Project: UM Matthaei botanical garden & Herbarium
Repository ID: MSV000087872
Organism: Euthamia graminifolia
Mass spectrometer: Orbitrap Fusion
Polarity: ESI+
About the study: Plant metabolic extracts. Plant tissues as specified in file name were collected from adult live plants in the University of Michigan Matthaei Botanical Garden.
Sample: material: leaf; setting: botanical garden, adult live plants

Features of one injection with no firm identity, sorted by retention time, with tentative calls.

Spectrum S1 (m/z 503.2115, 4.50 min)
503.2091:100[C21H36NaO12+ (precursor)] 485.1990:12[C21H34NaO11+ loss of H2O] 471.1830:5[C20H32NaO11+ loss of CH4O] 445.1659:7 433.1679:7[C17H30NaO11+ loss of C4H6O] 415.1572:9[C17H28NaO10+ loss of C4H8O2] 335.0952:10[C11H20NaO10+] 333.0793:19[C11H18NaO10+] 323.1276:9 318.0912:6 317.0841:16[C11H18NaO9+] 311.1279:17 301.0894:6[C11H18NaO8+] 291.1004:6 289.0890:13[C10H18NaO8+] 279.1023:8 267.1197:4[C12H20NaO5+] 259.0780:5 257.0633:5[C9H14NaO7+] 251.1061:4[C17H15O2+] 229.0682:10[C8H14NaO6+] 227.0525:6[C8H12NaO6+] 220.1039:4 209.0439:5[C10H9O5+] 187.0754:5[C12H11O2+] 185.0423:4[C6H10NaO5+] 175.0753:15[C11H11O2+] 171.0265:28[C5H8NaO5+] 169.0472:17[C6H10NaO4+] 163.0390:4 161.0594:8[C10H9O2+] 157.0469:4[C5H10NaO4+] 155.0311:6[C5H8NaO4+] 154.0239:5 141.0522:14[C5H10NaO3+] 137.0597:35[C8H9O2+]
Annotation?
C21H36NaO12+; most likely C21H36O12 as [M+Na]+. No structure assigned.

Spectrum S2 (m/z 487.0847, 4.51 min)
487.0847:100[C21H20NaO12+ (precursor)] 325.0316:17[C15H10NaO7+] 324.0240:5[C15H9NaO7+•] 185.0420:28[C6H10NaO5+] 163.0389:2
Which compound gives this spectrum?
Tentatively Hyperoside, O=c1c(OC2OC(CO)C(O)C(O)C2O)c(-c2ccc(O)c(O)c2)oc2cc(O)cc(O)c12 or a related isomer (C21H20O12, [M+Na]+).
Candidates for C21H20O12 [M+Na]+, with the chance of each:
Hyperoside, O=c1c(OC2OC(CO)C(O)C(O)C2O)c(-c2ccc(O)c(O)c2)oc2cc(O)cc(O)c12 (0.65)
Isoquercitroside, O=c1c(OC2OC(C(O)CO)C(O)C2O)c(-c2ccc(O)c(O)c2)oc2cc(O)cc(O)c12 (0.08)
not listed (0.27)

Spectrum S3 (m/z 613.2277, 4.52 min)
613.2274:61[C32H37O12+ (precursor)] 595.2130:3 583.2167:5[C31H35O11+ loss of CH2O] 560.0269:3 549.6185:4 549.5275:3 451.1066:7 417.1549:30[C22H25O8+] 387.1427:21 385.1285:44[C21H21O7+] 357.1322:13 334.7635:4 319.0702:3 235.0966:20[C13H15O4+] 233.0807:26[C13H13O4+] 209.0805:6[C11H13O4+] 205.0855:9[C12H13O3+] 191.0705:9[C11H11O3+] 181.0495:42[C9H9O4+] 175.0761:3 173.0599:20[C11H9O2+] 167.0702:100[C9H11O3+] 163.0388:10 153.0547:5[C8H9O3+] 151.0388:4[C8H7O3+] 147.0446:3 137.0600:5[C8H9O2+] 67.0056:3 63.9905:3
What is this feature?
Tentative composition C32H37O12+.

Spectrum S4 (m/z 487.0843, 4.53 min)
487.0847:100[C21H20NaO12+ (precursor)] 325.0317:16[C15H10NaO7+] 324.0237:5[C15H9NaO7+•] 185.0420:25[C6H10NaO5+] 163.0390:3
What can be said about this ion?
Tentatively Hyperoside, O=c1c(OC2OC(CO)C(O)C(O)C2O)c(-c2ccc(O)c(O)c2)oc2cc(O)cc(O)c12 or a related isomer (C21H20O12, [M+Na]+).
Candidates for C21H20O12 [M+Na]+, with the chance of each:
Hyperoside, O=c1c(OC2OC(CO)C(O)C(O)C2O)c(-c2ccc(O)c(O)c2)oc2cc(O)cc(O)c12 (0.65)
Isoquercitroside, O=c1c(OC2OC(C(O)CO)C(O)C2O)c(-c2ccc(O)c(O)c2)oc2cc(O)cc(O)c12 (0.08)
not listed (0.27)

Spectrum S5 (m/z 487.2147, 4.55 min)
487.2106:100[C21H36NaO11+ (precursor)] 469.2065:4 325.0317:54 324.0239:12 293.1747:11[C17H25O4+] 219.1377:4[C14H19O2+] 201.1271:4[C14H17O+] 185.0421:67[C6H10NaO5+] 163.0388:7
Identity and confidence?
Tentative composition C21H36NaO11+. A better scan would help confirm this.
Candidates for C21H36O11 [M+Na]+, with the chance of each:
C=CC(C)(CCC=C(C)CO)OC1OC(COC2OCC(O)C(O)C2O)C(O)C(O)C1O (0.11)
C=CC(C)(CCC=C(C)CO)OC1OC(COC2OCC(O)(CO)C2O)C(O)C(O)C1O (0.03)
not listed (0.86)

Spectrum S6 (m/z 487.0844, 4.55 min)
487.0850:100[C21H20NaO12+ (precursor)] 469.2054:1 325.0319:16[C15H10NaO7+] 324.0241:4[C15H9NaO7+•] 311.1849:1 293.1741:4 219.1380:2 201.1273:2[C14H17O+] 191.1430:1 185.0422:24[C6H10NaO5+] 163.0389:2 141.0186:1 85.0651:1 85.0289:1
Annotation?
Tentatively Hyperoside, O=c1c(OC2OC(CO)C(O)C(O)C2O)c(-c2ccc(O)c(O)c2)oc2cc(O)cc(O)c12 or a related isomer (C21H20O12, [M+Na]+). Class: Flavonoids.
Candidates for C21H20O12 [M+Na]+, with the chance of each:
Hyperoside, O=c1c(OC2OC(CO)C(O)C(O)C2O)c(-c2ccc(O)c(O)c2)oc2cc(O)cc(O)c12 (0.63)
Isoquercitroside, O=c1c(OC2OC(C(O)CO)C(O)C2O)c(-c2ccc(O)c(O)c2)oc2cc(O)cc(O)c12 (0.08)
not listed (0.29)

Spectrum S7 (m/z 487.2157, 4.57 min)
487.2139:100[C21H36NaO11+ (precursor)] 469.2049:2[C21H34NaO10+ loss of H2O] 455.1520:1 325.0877:1 325.0317:15 324.0235:3 311.1851:2[C17H27O5+] 307.0813:1 295.0594:2 293.1745:6[C17H25O4+] 219.1379:3[C14H19O2+] 201.1272:2[C14H17O+] 191.1432:1[C13H19O+] 185.0421:16[C6H10NaO5+] 173.1322:1[C13H17+] 163.0389:7 141.0179:1[C6H5O4+]
Which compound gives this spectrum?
Tentative composition C21H36NaO11+. A better scan would help confirm this.
Candidates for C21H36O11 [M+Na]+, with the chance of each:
C=CC(C)(CCC=C(C)CO)OC1OC(COC2OCC(O)C(O)C2O)C(O)C(O)C1O (0.11)
C=CC(C)(CCC=C(C)CO)OC1OC(COC2OCC(O)(CO)C2O)C(O)C(O)C1O (0.03)
not listed (0.86)

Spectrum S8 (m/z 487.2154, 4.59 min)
487.2143:100[C21H36NaO11+ (precursor)] 469.2045:1 325.0912:5 325.0321:5 324.0238:1 307.0810:5 295.0602:2 293.1739:1 185.0423:7[C6H10NaO5+] 181.0498:1 163.0390:22 100.1125:1 85.0291:1
Best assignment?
Composition C21H36NaO11+; not identified further. A better scan would help confirm this.
Candidates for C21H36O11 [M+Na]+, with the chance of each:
C=CC(C)(CCC=C(C)CO)OC1OC(COC2OCC(O)C(O)C2O)C(O)C(O)C1O (0.10)
C=CC(C)(CCC=C(C)CO)OC1OC(COC2OCC(O)(CO)C2O)C(O)C(O)C1O (0.06)
not listed (0.84)

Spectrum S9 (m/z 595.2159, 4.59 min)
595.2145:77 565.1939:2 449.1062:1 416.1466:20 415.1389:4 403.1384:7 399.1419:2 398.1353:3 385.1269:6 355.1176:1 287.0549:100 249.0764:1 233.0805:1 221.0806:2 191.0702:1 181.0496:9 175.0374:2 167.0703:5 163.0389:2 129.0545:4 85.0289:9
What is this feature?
Fragments with one fitting formula: 85.0289 C4H5O2+. Formula candidates: C30H36NaO11+ 0.11. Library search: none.

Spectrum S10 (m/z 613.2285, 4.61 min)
613.2278:54[C32H37O12+ (precursor)] 583.2196:4[C31H35O11+ loss of CH2O] 417.1541:24[C22H25O8+] 411.1407:3 387.1447:24[C21H23O7+] 385.1273:43 369.4565:3 357.1342:15[C20H21O6+] 334.7566:3 334.7240:4 327.7492:4 272.3343:3 235.0962:21[C13H15O4+] 233.0812:22[C13H13O4+] 231.0654:3 205.0864:9[C12H13O3+] 202.0226:3 201.9054:3 191.0703:10[C11H11O3+] 181.0493:36[C9H9O4+] 179.0706:7[C10H11O3+] 173.0601:21[C11H9O2+] 167.0703:100[C9H11O3+] 163.0390:11 161.0602:6[C10H9O2+] 153.0552:3 147.0442:5[C9H7O2+] 137.0598:7[C8H9O2+]
Which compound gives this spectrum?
Tentative composition C32H37O12+.

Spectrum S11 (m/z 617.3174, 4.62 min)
548.8554:4 509.7502:4 293.2110:100[C18H29O3+] 275.2009:70[C18H27O2+] 263.2010:27[C17H27O2+] 257.1904:19[C18H25O+] 233.1896:11[C16H25O+] 217.1591:4[C15H21O+] 215.1797:5[C16H23+] 187.1483:4 182.7818:4 175.1485:5[C13H19+] 173.1328:4 165.0910:22[C10H13O2+] 163.1112:9[C11H15O+] 163.0391:9 161.0967:4 149.0954:6[C10H13O+] 137.0961:8[C9H13O+] 135.1170:5[C10H15+] 135.0809:18[C9H11O+] 125.0961:5[C8H13O+] 123.1173:8[C9H15+] 123.0804:4 121.1012:6[C9H13+] 119.0860:4 109.1014:5[C8H13+] 107.0860:8[C8H11+] 95.0860:4[C7H11+] 93.0700:4[C7H9+] 85.0657:4[C5H9O+] 81.0703:5[C6H9+]
Which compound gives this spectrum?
Tentative composition C30H49O13+. A better scan would help confirm this.

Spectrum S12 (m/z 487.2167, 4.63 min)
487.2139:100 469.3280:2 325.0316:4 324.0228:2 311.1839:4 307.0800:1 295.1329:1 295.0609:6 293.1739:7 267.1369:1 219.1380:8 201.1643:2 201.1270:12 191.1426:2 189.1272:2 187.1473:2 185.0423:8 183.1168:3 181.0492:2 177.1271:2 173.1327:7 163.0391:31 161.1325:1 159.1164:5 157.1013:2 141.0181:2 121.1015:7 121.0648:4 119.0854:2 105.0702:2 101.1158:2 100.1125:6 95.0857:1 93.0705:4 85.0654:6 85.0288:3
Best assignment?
Precursor loses C6H8O6 to 311.1839. Fragments with one fitting formula: 173.1327 C13H17+, 157.1013 C12H13+, 121.1015 C9H13+, 121.0648 C8H9O+, 119.0854 C9H11+, 100.1125 C6H14N+, 93.0705 C7H9+, 85.0654 C5H9O+, 85.0288 C4H5O2+. Formula: undetermined. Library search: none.

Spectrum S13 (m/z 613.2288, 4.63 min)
613.2283:64[C32H37O12+ (precursor)] 583.2173:4 417.1541:25[C22H25O8+] 408.7114:1 387.1438:22[C21H23O7+] 385.1284:51[C21H21O7+] 357.1328:13[C20H21O6+] 289.1537:7 271.1436:5 235.0965:16[C13H15O4+] 233.0808:24[C13H13O4+] 207.1017:2 205.0861:9[C12H13O3+] 203.0703:2 195.0655:2 191.0704:3 181.0495:39[C9H9O4+] 179.0703:3 175.0758:2 173.0600:22[C11H9O2+] 167.0703:100[C9H11O3+] 165.0550:2 163.0388:8 161.0603:2 153.0545:6[C8H9O3+] 147.0441:4[C9H7O2+] 145.0647:2 137.0601:6[C8H9O2+] 133.1039:1
Best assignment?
Tentative composition C32H37O12+.

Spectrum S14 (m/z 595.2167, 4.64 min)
595.2120:14[C32H35O11+ (precursor)] 565.1905:4 463.1244:4[C22H23O11+] 433.1517:2 430.1248:8 416.1468:100[C22H24O8+•] 415.1382:18[C22H23O8+] 403.1392:24[C21H23O8+] 401.1219:3 398.1360:21[C22H22O7+•] 387.1433:3 385.1285:38[C21H21O7+] 370.1417:3 368.1259:2 355.1170:7[C20H19O6+] 317.1013:2 301.0709:74[C16H13O6+] 287.0553:5[C15H11O6+] 249.0760:6[C13H13O5+] 235.0965:10[C13H15O4+] 234.0881:3 233.0806:4 225.1506:2 221.0812:9[C12H13O4+] 220.0722:3 208.0734:4 205.0858:4 195.0654:2 183.0651:3 181.0496:62[C9H9O4+] 175.0755:3 167.0703:16[C9H11O3+] 163.0390:5 161.0598:5[C10H9O2+] 148.0521:6 137.0595:3
Identity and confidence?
Tentative composition C32H35O11+. Another ion of the same compound would help confirm this.

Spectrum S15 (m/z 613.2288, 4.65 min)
613.2284:70[C32H37O12+ (precursor)] 587.8992:2 554.1769:2 538.0293:2 466.1183:2 417.1542:25[C22H25O8+] 411.1419:2 387.1438:26[C21H23O7+] 385.1280:49[C21H21O7+] 357.1336:16[C20H21O6+] 325.1076:2 289.1546:29 271.1443:18 243.1495:5 235.0962:19[C13H15O4+] 233.0810:24[C13H13O4+] 231.0663:4 219.0649:2 217.0855:2 209.0816:2 205.0871:11[C12H13O3+] 195.0658:2 191.0704:4 181.0496:44[C9H9O4+] 179.0701:5[C10H11O3+] 173.0600:20[C11H9O2+] 167.0704:100[C9H11O3+] 163.0389:14 153.0545:7[C8H9O3+] 147.0445:4 137.0598:8[C8H9O2+] 111.0437:2 60.9125:2 59.8862:1
Annotation?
Tentative composition C32H37O12+.

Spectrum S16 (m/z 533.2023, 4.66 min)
533.2026:6[C27H33O11+ (precursor)] 355.1539:3 353.1386:31[C21H21O5+] 341.1384:23[C20H21O5+] 326.1151:4 325.1431:4[C20H21O4+] 323.1281:3 322.1199:4 321.1122:22[C20H17O4+] 309.1117:11[C19H17O4+] 293.1177:7[C19H17O3+] 290.0936:2 289.0855:10[C19H13O3+] 281.1167:7[C18H17O3+] 261.0915:5[C18H13O2+] 209.0439:3 203.1796:2 201.0917:4[C13H13O2+] 199.0753:13[C13H11O2+] 193.0860:19[C11H13O3+] 191.0705:16[C11H11O3+] 189.0914:3 187.0755:19[C12H11O2+] 175.0755:43[C11H11O2+] 167.0703:100[C9H11O3+] 163.0390:13 161.0599:10[C10H9O2+] 145.0497:3 135.1169:3 127.0391:3 109.0288:2 107.0494:7[C7H7O+] 97.0288:5[C5H5O2+] 85.0289:10[C4H5O2+] 81.0344:2 69.0344:2
Which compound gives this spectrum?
Tentatively COc1cc(C2Oc3c(OC)cc(C=CCO)cc3C2COC2OC(CO)C(O)C(O)C2O)cc(OC)c1O or a related isomer (C27H34O12, [M+H-H2O]+).
